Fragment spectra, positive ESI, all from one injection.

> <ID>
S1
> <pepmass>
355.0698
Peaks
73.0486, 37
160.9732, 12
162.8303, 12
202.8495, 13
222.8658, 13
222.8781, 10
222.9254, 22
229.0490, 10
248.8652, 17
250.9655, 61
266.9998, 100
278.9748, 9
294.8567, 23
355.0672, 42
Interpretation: Likely siloxane background ion. This scan alone may not settle the call. Observed at 14.7 min.

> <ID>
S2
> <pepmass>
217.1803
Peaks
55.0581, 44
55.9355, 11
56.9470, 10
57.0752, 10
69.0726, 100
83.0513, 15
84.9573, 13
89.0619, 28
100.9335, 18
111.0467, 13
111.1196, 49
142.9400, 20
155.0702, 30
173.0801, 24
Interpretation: Tentative composition C12H25O3+. Some main peaks are unassigned, so the spectrum may be mixed. Observed at 14.7 min.

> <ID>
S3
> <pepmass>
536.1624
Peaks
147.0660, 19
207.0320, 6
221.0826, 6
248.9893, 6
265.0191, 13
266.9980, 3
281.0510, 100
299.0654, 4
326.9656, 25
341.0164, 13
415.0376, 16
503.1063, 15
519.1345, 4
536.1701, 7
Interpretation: Likely siloxane background ion. Observed at 14.6 min.

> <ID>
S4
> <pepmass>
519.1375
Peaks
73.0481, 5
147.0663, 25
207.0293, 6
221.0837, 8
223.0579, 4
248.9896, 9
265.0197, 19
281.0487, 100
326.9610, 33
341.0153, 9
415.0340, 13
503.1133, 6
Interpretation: Likely siloxane background ion. Observed at 14.7 min.

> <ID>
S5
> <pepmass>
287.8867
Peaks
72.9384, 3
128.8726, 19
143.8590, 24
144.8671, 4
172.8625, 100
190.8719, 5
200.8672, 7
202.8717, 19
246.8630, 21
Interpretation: Likely inorganic or metal-containing ion. Observed at 14.3 min.

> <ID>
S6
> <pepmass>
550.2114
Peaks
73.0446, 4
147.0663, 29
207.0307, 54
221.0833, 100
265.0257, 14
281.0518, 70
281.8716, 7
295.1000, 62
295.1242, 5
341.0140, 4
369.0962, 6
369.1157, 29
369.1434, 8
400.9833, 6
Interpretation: Likely siloxane background ion. Observed at 15.0 min.

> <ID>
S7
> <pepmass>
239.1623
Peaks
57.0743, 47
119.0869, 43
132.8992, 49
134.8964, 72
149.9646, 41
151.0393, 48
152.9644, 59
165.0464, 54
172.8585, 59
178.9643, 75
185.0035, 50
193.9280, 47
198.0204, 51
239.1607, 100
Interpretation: Unassigned. Observed at 14.5 min.

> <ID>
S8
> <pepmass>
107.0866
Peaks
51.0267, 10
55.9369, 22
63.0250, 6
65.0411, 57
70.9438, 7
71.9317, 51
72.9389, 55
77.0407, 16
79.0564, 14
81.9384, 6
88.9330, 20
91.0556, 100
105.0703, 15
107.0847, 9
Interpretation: Neutral losses: C2H4 to 79.0564, C3H6 to 65.0411. By mass alone: 105.0703 C8H9+, 91.0556 C7H7+. Commonly read as 91.0556 (benzyl or tropylium), though other structures fit. Observed at 14.5 min.

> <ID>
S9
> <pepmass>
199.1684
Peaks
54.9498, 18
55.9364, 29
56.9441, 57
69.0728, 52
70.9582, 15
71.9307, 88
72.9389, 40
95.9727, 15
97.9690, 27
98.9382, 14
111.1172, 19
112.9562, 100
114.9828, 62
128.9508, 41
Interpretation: Tentative composition C12H23O2+. Some main peaks are unassigned, so the spectrum may be mixed. Observed at 14.4 min.

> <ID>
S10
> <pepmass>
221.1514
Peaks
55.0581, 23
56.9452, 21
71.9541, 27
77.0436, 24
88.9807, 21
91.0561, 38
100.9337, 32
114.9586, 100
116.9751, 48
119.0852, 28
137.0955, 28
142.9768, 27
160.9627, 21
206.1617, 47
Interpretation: No confident match or formula. Observed at 14.7 min.

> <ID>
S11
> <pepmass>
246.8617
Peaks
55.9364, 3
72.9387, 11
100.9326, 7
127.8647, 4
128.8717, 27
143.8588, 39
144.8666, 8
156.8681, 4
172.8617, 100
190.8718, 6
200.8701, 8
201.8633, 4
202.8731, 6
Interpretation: Likely inorganic or metal-containing ion. Observed at 14.3 min.

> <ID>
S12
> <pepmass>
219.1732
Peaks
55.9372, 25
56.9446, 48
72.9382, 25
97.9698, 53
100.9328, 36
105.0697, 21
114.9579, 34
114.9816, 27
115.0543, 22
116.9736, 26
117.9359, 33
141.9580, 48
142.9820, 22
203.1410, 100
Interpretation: No annotation. Observed at 14.4 min.

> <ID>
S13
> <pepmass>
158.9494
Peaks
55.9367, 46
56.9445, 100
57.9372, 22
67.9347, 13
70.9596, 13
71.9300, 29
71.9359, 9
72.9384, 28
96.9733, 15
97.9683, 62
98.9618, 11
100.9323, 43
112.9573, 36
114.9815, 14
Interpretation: Likely inorganic or metal-containing ion. Observed at 14.5 min.

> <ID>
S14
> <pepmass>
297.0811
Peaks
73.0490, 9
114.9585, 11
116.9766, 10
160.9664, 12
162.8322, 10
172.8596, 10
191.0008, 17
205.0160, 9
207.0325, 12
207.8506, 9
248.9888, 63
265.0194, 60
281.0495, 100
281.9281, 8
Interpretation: Likely siloxane background ion. Observed at 14.3 min.

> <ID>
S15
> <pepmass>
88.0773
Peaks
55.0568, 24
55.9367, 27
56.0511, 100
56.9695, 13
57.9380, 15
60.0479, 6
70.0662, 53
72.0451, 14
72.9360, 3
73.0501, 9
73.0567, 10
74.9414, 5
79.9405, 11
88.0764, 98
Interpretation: Neutral losses: H2O to 70.0662, CH4O to 56.0511. By mass alone: 72.0451 C3H6NO+, 70.0662 C4H8N+, 56.0511 C3H6N+. Commonly read as 70.0662 (proline immonium), though other structures fit. Observed at 14.7 min.

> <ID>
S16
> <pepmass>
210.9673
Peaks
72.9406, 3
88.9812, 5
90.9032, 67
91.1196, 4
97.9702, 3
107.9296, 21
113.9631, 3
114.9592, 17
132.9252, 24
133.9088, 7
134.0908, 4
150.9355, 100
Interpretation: Likely inorganic or metal-containing ion. Observed at 14.5 min.

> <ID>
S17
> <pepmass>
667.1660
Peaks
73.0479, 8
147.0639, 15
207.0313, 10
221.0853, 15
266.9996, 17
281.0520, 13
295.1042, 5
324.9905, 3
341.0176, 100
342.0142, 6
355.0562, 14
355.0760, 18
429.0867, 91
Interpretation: Likely siloxane background ion. Observed at 15.1 min.

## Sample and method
Species: Homo sapiens
Instrument: Q-Tof Premier
Study design: Serum metabolomics of human samples analysed by LC-MS on a Q-Tof Premier.
Run details: material: serum; method: Q-Tof Premier
Project: serum metabolomics
